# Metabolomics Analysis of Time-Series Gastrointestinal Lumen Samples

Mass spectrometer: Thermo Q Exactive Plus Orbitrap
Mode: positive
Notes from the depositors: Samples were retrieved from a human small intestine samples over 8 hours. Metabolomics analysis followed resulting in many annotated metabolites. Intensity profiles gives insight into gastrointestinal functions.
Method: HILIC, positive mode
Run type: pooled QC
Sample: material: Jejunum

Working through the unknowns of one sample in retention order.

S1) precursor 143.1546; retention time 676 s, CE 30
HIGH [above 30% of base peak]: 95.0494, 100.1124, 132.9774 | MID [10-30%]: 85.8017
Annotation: Ion C8H19N2+, likely [M+H]+ of C8H18N2; structure open. Some main peaks are unassigned, so the spectrum may be mixed. The spectrum may be mixed.

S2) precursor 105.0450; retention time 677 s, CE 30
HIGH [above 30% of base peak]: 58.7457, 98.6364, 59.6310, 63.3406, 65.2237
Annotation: Best ion formula, uncertain: C6H5N2+. Possibly formed in the source. Some main peaks are unassigned, so the spectrum may be mixed.

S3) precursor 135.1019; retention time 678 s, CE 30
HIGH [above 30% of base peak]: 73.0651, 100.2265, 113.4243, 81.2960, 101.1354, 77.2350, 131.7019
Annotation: Composition C6H15O3+; not identified further. A better scan would help confirm this. Some main peaks are unassigned, so the spectrum may be mixed.
